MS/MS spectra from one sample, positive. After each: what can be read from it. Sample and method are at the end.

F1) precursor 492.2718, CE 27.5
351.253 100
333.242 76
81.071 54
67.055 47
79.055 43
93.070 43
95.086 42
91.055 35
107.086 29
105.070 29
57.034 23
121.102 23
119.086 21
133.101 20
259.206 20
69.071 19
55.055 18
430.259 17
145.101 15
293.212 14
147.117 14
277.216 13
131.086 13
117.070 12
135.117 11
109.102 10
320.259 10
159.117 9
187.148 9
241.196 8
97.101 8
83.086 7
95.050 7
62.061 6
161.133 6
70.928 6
Mass differences fit C2H8NO4P to 351.253. Peaks explained: 351.253 C21H35O4+, 333.242 C21H33O3+. Ion formula probably C23H43NO8P+. Estimated probability 0.78.

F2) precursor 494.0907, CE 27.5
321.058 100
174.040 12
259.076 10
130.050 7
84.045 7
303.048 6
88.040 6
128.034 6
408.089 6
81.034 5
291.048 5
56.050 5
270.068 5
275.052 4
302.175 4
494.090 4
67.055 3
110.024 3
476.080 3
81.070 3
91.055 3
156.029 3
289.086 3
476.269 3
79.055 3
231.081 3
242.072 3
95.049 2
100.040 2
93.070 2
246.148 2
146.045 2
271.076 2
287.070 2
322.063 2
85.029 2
Fragments with one fitting formula: 130.050 C5H8NO3+, 128.034 C5H6NO3+, 88.040 C3H6NO2+, 84.045 C4H6NO+, 81.034 C5H5O+. Candidate ion formulas, none certain: C25H20NO8S+, score 0.48.

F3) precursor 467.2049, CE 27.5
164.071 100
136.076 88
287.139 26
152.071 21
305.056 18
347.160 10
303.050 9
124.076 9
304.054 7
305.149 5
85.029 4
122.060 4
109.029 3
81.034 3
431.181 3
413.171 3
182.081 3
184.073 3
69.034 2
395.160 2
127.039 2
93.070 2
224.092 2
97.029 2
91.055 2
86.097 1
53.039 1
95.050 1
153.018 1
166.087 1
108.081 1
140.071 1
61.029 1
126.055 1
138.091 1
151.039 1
Fragments with one fitting formula: 152.071 C8H10NO2+, 136.076 C8H10NO+, 124.076 C7H10NO+. Commonly read as 136.076 (tyrosine immonium), though other structures fit.

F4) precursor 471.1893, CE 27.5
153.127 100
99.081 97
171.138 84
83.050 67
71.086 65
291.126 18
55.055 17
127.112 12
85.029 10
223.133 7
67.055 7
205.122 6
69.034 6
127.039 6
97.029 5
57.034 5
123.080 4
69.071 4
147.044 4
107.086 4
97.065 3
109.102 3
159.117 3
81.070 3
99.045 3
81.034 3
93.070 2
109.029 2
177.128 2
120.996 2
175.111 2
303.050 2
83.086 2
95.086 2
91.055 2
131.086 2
Mass differences fit C6H12O6 to 291.126. Fragments with one fitting formula: 171.138 C10H19O2+, 153.127 C10H17O+, 127.112 C8H15O+, 99.081 C6H11O+, 85.029 C4H5O2+, 83.050 C5H7O+. Candidate ion formulas, none certain: C21H32N2O8P+, score 0.34.

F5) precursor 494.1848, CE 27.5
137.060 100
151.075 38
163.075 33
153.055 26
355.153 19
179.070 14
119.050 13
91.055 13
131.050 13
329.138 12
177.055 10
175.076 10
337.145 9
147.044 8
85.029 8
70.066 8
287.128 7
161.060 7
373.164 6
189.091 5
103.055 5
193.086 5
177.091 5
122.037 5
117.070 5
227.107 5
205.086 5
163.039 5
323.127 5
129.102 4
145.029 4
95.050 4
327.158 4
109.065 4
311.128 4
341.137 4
Fragments with one fitting formula: 153.055 C8H9O3+, 103.055 C8H7+, 91.055 C7H7+, 85.029 C4H5O2+, 70.066 C4H8N+. Candidate ion formulas, none certain: C24H32NO8S+, score 0.39.

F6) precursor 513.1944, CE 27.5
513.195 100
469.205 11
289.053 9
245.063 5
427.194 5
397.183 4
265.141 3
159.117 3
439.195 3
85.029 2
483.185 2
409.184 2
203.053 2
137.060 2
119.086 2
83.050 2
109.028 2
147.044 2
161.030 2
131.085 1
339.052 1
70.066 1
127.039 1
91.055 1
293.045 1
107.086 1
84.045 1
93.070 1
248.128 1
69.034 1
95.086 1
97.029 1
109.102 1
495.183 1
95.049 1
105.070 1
Mass differences fit CH2O to 483.185, CO2 to 469.205, C2H2O3 to 439.195, C3H2O3 to 427.194. Fragments with one fitting formula: 159.117 C12H15+, 131.085 C10H11+, 127.039 C6H7O3+, 119.086 C9H11+, 109.028 C6H5O2+, 91.055 C7H7+, 85.029 C4H5O2+, 83.050 C5H7O+.

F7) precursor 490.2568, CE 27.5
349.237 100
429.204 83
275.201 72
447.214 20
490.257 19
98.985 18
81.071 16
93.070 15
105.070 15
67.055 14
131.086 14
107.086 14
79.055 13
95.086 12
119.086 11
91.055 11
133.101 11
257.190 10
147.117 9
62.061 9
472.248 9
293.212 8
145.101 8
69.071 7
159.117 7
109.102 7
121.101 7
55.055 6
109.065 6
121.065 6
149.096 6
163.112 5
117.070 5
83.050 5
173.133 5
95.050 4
Mass differences fit C2H8NO4P to 349.237. Ion formula probably C23H41NO8P+. Likely class: Glycerophospholipids. Estimated probability 0.81.

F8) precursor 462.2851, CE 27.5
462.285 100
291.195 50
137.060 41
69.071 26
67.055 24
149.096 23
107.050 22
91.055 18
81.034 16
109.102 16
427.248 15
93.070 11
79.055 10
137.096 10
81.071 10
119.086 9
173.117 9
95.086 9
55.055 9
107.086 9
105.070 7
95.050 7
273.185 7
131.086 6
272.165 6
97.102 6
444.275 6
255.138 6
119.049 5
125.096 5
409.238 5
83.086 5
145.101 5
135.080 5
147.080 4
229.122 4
Mass differences fit H2O to 444.275, H2O + NH3 to 427.248. Ion formula probably C26H40NO6+. Estimated probability 0.78.

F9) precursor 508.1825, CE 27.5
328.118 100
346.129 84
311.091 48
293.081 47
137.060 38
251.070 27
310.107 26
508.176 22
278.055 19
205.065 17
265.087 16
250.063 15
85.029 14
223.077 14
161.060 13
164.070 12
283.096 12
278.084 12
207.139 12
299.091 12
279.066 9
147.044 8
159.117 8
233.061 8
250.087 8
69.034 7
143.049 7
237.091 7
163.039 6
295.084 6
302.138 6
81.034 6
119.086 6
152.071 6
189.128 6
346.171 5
Fragments with one fitting formula: 159.117 C12H15+, 152.071 C8H10NO2+, 119.086 C9H11+, 85.029 C4H5O2+, 81.034 C5H5O+, 69.034 C4H5O+.

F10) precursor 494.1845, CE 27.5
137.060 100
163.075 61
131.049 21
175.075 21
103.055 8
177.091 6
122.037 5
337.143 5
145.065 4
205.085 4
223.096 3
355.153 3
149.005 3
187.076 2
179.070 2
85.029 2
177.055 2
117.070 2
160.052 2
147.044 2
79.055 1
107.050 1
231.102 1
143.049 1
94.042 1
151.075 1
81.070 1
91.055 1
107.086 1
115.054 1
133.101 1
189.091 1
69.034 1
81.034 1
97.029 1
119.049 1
Fragments with one fitting formula: 103.055 C8H7+. Candidate ion formulas, none certain: C24H32NO8S+, score 0.42.

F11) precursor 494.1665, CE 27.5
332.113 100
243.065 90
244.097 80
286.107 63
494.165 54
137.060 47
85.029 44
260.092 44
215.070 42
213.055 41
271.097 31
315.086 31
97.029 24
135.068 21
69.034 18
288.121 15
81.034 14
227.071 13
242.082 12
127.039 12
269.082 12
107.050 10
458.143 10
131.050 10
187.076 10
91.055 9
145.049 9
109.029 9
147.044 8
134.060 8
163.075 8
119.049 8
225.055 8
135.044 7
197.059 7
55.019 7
Ion formula probably C23H28NO11+. Estimated probability 0.78.

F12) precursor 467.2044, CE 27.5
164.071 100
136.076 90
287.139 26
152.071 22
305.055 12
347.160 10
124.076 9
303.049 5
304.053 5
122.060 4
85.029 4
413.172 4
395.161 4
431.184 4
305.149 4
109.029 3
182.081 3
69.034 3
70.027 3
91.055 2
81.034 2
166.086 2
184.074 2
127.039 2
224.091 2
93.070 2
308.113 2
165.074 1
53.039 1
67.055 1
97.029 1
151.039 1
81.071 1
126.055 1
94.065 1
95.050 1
Fragments with one fitting formula: 152.071 C8H10NO2+, 136.076 C8H10NO+, 124.076 C7H10NO+. Commonly read as 136.076 (tyrosine immonium), though other structures fit.

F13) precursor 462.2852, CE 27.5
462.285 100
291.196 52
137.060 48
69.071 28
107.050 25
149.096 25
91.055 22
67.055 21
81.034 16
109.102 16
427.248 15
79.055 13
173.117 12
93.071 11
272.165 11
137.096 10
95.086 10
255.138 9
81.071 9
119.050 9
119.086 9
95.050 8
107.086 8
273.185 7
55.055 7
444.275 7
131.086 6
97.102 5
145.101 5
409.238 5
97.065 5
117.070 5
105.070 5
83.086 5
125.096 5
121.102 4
Mass differences fit H2O to 444.275, H2O + NH3 to 427.248. Ion formula probably C26H40NO6+. Estimated probability 0.78.

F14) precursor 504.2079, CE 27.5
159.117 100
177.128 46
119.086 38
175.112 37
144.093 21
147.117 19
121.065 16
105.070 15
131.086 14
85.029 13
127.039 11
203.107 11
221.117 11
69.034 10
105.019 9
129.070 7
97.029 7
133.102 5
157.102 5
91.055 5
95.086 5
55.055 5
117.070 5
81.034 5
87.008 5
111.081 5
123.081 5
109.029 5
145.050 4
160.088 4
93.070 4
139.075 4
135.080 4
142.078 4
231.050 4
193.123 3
Fragments: 177.128 C12H17O+, 159.117 C12H15+, 119.086 C9H11+. Ion formula probably C22H34NO12+. Estimated probability 0.61.

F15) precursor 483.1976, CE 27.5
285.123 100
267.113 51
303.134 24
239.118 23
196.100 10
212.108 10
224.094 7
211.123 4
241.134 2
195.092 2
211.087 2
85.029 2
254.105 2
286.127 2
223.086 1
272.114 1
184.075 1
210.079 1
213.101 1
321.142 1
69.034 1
Mass differences fit C6H12O6 to 303.134. C22H31N2O10+; most likely C22H30N2O10 as [M+H]+. No structure assigned. Estimated probability 0.72.

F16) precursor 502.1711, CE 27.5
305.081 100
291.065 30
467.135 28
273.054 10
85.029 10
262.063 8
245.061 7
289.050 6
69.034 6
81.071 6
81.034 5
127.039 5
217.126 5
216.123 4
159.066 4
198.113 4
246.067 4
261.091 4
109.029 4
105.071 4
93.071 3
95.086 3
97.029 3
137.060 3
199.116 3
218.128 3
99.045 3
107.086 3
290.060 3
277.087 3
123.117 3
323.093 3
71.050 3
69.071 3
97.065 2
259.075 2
Mass differences fit H2O + NH3 to 467.135. Ion formula probably C25H28NO10+. Estimated probability 0.61.

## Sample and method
Species named by the depositors: Musa balbisiana
Acquired on: Q Exactive
Project: Reference metabolome of Musa balbisiana, several tissues, redundant spectra removed
